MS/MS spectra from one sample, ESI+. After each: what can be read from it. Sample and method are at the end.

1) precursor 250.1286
(250.1285,999) C10H20NO6+ (precursor)
(232.1187,429) C10H18NO5+ (H2O lost)
(232.0972,107)
(218.1025,616) C9H16NO5+ (CH4O lost)
(214.1071,120) C10H16NO4+ (2 H2O lost)
(200.0920,213) C9H14NO4+ (CH6O2 lost)
(186.0762,158) C8H12NO4+ (C2H8O2 lost)
(182.0812,153) C9H12NO3+ (CH8O3 lost)
(168.0659,349) C8H10NO3+ (C2H10O3 lost)
(166.9280,88)
(164.9208,154)
(159.0655,139) C7H11O4+ (C3H9NO2 lost)
(158.1178,208) C8H16NO2+ (C2H4O4 lost)
(141.0549,122) C7H9O3+
(139.0394,121) C7H7O3+
(138.0550,689) C7H8NO2+
(136.0758,110) C8H10NO+
(126.0550,245) C6H8NO2+
(111.0441,130) C6H7O2+
(104.1069,145) C5H14NO+
(87.0443,232) C4H7O2+
(85.0282,153) C4H5O2+
(83.0495,92) C5H7O+
(82.9243,87)
(69.0336,125) C4H5O+
-> Likely formula C10H19NO6 ([M+H]+, ion C10H20NO6+). Retention time: 6.2 min.

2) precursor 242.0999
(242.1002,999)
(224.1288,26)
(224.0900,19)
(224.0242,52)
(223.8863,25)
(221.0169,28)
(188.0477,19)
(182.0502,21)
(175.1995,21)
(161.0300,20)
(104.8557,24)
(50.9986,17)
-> Best ion formula, uncertain: C9H17NNaO5+. Another ion of the same compound would help confirm this. Retention time: 6.2 min.

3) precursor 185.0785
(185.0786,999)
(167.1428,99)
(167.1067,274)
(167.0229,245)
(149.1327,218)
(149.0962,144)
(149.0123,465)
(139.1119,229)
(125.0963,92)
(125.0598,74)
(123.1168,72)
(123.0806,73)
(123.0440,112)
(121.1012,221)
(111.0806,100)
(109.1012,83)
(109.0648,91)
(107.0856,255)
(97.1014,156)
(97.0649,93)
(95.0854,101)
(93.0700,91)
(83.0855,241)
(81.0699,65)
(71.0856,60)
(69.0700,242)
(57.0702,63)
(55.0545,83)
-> Best ion formula, uncertain: C7H14NaO4+. Retention time: 6.2 min.

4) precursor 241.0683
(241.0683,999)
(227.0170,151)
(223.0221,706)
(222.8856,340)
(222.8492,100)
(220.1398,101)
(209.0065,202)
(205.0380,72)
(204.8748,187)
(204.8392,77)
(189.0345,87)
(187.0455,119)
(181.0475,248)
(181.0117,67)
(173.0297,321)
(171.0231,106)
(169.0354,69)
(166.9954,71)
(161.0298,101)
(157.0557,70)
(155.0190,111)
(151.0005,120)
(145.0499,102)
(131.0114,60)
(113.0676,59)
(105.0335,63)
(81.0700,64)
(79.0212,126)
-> Composition C9H14NaO6+; not identified further. Retention time: 6.2 min.

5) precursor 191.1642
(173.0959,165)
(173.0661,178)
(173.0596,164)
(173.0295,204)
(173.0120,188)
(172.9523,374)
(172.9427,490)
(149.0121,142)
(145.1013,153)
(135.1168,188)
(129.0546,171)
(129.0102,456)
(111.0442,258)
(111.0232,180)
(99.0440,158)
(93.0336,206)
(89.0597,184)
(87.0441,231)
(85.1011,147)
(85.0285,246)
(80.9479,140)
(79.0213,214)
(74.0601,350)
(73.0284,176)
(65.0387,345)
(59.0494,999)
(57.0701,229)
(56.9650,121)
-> Likely formula C10H22O3 ([M+H]+, ion C10H23O3+). Retention time: 6.2 min.

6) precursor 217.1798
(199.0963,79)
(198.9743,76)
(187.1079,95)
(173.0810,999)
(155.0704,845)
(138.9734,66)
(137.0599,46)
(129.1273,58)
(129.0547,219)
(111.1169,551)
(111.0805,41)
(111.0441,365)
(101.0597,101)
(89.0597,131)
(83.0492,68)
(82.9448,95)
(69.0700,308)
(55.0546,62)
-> Likely formula C12H24O3 ([M+H]+, ion C12H25O3+). Retention time: 6.2 min.

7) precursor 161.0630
(161.0633,999) C7H13O2S+ (precursor)
(144.1021,57)
(144.0658,33)
(133.0650,89)
(133.0348,27)
(129.0547,63)
(119.0190,34)
(101.0598,94) C5H9O2+ (C2H4S lost)
(99.0442,569) C5H7O2+ (C2H6S lost)
(87.0441,75) C4H7O2+ (C3H6S lost)
(84.0808,34)
(71.0492,127) C4H7O+ (C3H6OS lost)
(61.0109,85) C2H5S+
-> Best ion formula, uncertain: C7H13O2S+. The call may need more than this one scan. Retention time: 6.2 min.

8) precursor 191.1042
(191.1048,705) C10H16NaO2+ (precursor)
(173.0959,201)
(173.0663,144)
(173.0594,140)
(173.0295,184)
(173.0121,156)
(172.9525,257)
(172.9430,376)
(145.1015,155)
(145.0347,167)
(129.0547,145)
(129.0102,415)
(111.0442,157) C6H7O2+ (C4H9Na lost)
(111.0233,286)
(99.0441,183) C5H7O2+ (C5H9Na lost)
(97.0284,159) C5H5O2+ (C5H11Na lost)
(93.0336,293) C6H5O+ (C4H11NaO lost)
(89.0598,292)
(87.0442,144) C4H7O2+
(85.1012,218) C6H13+
(85.0285,192) C4H5O2+
(83.0492,153) C5H7O+
(79.0213,143)
(74.0601,292)
(71.0493,139) C4H7O+
(65.0387,288) C5H5+
(59.0494,999) C3H7O+
(57.0702,252) C4H9+
-> Best ion formula, uncertain: C10H16NaO2+. Retention time: 6.2 min.

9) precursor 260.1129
(260.1130,999) C11H18NO6+ (precursor)
(245.1092,277)
(244.1057,27)
(242.1021,33) C11H16NO5+ (H2O lost)
(224.1113,50)
(224.0920,83) C11H14NO4+ (2 H2O lost)
(220.9284,18)
(214.1075,248) C10H16NO4+ (CH2O2 lost)
(214.0907,56)
(213.0836,22)
(212.0921,30) C10H14NO4+ (CH4O2 lost)
(210.0757,30) C10H12NO4+ (CH6O2 lost)
(200.0920,56) C9H14NO4+ (C2H4O2 lost)
(186.0955,20)
(186.0760,34) C8H12NO4+ (C3H6O2 lost)
(185.0877,64)
(184.0841,28)
(182.0814,98) C9H12NO3+ (C2H6O3 lost)
(180.0654,27) C9H10NO3+ (C2H8O3 lost)
(160.0969,66) C7H14NO3+
(154.0865,60) C8H12NO2+
(152.0708,119) C8H10NO2+
(150.0552,18) C8H8NO2+
(136.0756,34) C8H10NO+
(122.0599,17) C7H8NO+
(80.9479,22)
(65.0329,20)
(65.0313,19)
-> Likely formula C11H17NO6 ([M+H]+, ion C11H18NO6+). Retention time: 6.2 min.

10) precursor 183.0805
(183.0808,501) C13H11O+ (precursor)
(165.1277,51)
(165.0910,70)
(165.0074,98)
(155.0470,50)
(147.1170,54)
(137.1325,76)
(137.0965,78)
(127.0156,68)
(123.1170,120)
(123.0807,81)
(121.1013,41)
(119.0856,40)
(109.1013,93)
(105.0336,999) C7H5O+ (C6H6 lost)
(98.9843,85)
(95.0857,121)
(95.0493,51) C6H7O+ (C7H4 lost)
(81.0699,66)
(79.0213,77)
-> Tentatively Benzophenone, O=C(c1ccccc1)c1ccccc1 or a related isomer (C13H10O, [M+H]+). Retention time: 6.3 min.
Possible structures for C13H10O [M+H]+ (probability): Benzophenone, O=C(c1ccccc1)c1ccccc1 0.25 | none of these 0.75

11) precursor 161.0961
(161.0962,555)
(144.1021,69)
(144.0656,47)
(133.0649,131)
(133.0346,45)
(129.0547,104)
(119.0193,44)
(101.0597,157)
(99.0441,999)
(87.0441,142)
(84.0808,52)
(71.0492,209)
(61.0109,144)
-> Composition C11H13O+; not identified further. A better scan would help confirm this. Retention time: 6.3 min.

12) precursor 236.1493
(236.1498,999) C10H22NO5+ (precursor)
(218.1029,30)
(218.0822,13)
(204.1238,12) C9H18NO4+ (CH4O lost)
(204.0869,100)
(186.0762,99)
(176.0918,13) C7H14NO4+ (C3H8O lost)
(168.0656,81)
(159.0654,36) C7H11O4+ (C3H11NO lost)
(158.0816,17) C7H12NO3+ (C3H10O2 lost)
(144.1022,17) C7H14NO2+ (C3H8O3 lost)
(144.0656,95)
(140.0707,14) C7H10NO2+ (C3H12O3 lost)
(138.0551,265) C7H8NO2+ (C3H14O3 lost)
(126.0551,125) C6H8NO2+
(116.0709,24) C5H10NO2+
(113.0600,11) C6H9O2+
(100.1122,15) C6H14N+
(98.0602,25) C5H8NO+
(97.0285,11) C5H5O2+
(96.0443,11) C5H6NO+
(87.0441,13) C4H7O2+
(85.0286,13) C4H5O2+
(84.0445,35) C4H6NO+
(80.9479,11)
(59.0372,11)
(59.0358,12)
-> Best ion formula, uncertain: C10H22NO5+. The call may need more than this one scan. Retention time: 6.3 min.
Possible structures for C10H21NO5 [M]+ (probability): C[N+](C)(C)C(CCOCC(O)CO)C(=O)[O-] 0.29 | none of these 0.71

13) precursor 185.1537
(185.1539,500) C11H21O2+ (precursor)
(167.1432,472) C11H19O+ (H2O lost)
(167.1067,999)
(167.0227,245)
(149.1327,561) C11H17+ (2 H2O lost)
(149.0960,413)
(149.0123,589)
(139.1118,637) C9H15O+ (C2H6O lost)
(139.0753,229)
(125.0963,327) C8H13O+ (C3H8O lost)
(123.0805,280) C8H11O+ (C3H10O lost)
(123.0441,487)
(121.1012,740) C9H13+ (C2H8O2 lost)
(111.0804,221) C7H11O+ (C4H10O lost)
(111.0438,188)
(109.1012,314) C8H13+ (C3H8O2 lost)
(109.0647,235)
(107.0855,696) C8H11+ (C3H10O2 lost)
(97.1013,467) C7H13+ (C4H8O2 lost)
(97.0649,324) C6H9O+ (C5H12O lost)
(95.0855,273) C7H11+ (C4H10O2 lost)
(93.0699,281) C7H9+ (C4H12O2 lost)
(85.0647,222) C5H9O+
(83.0856,641) C6H11+
(81.0698,227) C6H9+
(69.0700,764) C5H9+
(57.0702,190) C4H9+
(55.0545,288) C4H7+
-> Composition C11H21O2+; not identified further. Retention time: 6.3 min.

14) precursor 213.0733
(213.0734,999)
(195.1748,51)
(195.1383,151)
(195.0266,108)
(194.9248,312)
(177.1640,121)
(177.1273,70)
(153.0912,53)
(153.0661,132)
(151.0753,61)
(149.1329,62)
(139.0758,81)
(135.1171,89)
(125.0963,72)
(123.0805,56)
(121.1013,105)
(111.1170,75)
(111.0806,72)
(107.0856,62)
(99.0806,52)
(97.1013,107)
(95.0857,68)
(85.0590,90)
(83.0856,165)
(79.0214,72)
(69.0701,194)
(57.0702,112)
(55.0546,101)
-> Best ion formula, uncertain: C8H14NaO5+. Retention time: 6.3 min.

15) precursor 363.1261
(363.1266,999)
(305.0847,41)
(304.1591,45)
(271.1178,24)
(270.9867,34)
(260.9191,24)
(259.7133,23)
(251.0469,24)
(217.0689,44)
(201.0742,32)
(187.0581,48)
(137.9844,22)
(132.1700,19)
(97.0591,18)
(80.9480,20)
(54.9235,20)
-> Likely formula C13H24O10 ([M+Na]+, ion C13H24NaO10+). Retention time: 6.3 min.

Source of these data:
Listed for the study as a whole: Synechococcus, environmental samples
Acquired on: Q Exactive HF
Study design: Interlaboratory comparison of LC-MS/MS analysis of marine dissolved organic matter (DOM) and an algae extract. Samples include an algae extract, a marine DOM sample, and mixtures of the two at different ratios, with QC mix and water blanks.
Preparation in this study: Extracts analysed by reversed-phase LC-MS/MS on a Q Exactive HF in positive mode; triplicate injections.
Method: positive mode LC-MS/MS, Q Exactive HF
Data set: DOM Interlab-LCMS 2021 - Lab24
